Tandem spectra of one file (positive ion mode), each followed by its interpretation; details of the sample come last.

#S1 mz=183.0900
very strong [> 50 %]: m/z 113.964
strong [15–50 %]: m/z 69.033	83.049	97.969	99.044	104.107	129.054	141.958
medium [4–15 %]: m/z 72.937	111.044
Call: By mass alone: 104.107 C5H14NO+. Often a marker: 104.107 (choline); isomers are possible. Retention 120 s.

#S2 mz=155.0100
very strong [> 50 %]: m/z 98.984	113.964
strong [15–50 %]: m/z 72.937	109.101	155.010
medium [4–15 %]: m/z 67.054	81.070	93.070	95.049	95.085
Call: The ion is C3H8O5P+. Some main peaks are unassigned, so the spectrum may be mixed. Retention 121 s.

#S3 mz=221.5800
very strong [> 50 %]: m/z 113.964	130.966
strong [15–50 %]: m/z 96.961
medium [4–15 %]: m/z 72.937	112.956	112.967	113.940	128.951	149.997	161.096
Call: Reads as inorganic or metal-containing ion. Estimated probability 0.80. Retention 122 s.

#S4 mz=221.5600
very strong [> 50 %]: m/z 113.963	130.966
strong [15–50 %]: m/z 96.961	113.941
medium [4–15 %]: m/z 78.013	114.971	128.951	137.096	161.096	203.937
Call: Reads as inorganic or metal-containing ion. Estimated probability 0.80. Retention 122 s.

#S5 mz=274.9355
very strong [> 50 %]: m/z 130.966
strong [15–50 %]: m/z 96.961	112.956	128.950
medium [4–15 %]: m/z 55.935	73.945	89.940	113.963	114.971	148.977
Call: Reads as inorganic or metal-containing ion. Estimated probability 0.80. Retention 123 s.

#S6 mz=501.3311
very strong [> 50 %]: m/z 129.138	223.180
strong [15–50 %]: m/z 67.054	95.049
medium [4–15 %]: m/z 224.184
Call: Formula candidates: C29H45N2O5+ 0.24. By mass alone: 129.138 C7H17N2+. Retention 124 s.

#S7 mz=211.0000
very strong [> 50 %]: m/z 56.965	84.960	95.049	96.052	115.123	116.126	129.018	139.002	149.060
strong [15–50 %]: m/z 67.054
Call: Best ion formula, uncertain: C10H4NaO4+. This ion alone may not settle the call. Some main peaks are unassigned, so the spectrum may be mixed. Retention 126 s.

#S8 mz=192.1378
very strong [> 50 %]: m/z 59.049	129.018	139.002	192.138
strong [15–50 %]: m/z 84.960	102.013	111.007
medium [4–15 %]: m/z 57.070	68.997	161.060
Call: Best ion formula, uncertain: C12H18NO+. This ion alone may not settle the call. Retention 126 s.

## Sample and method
The study covers: Bacteria, Fungi
Instrument: Q Exactive Plus
This injection: method: reverse phase LC-MS/MS, Q Exactive Plus; extract: ethanol swab extract; material: surface swab extract (ethanol) of wetted wood coupon
Study: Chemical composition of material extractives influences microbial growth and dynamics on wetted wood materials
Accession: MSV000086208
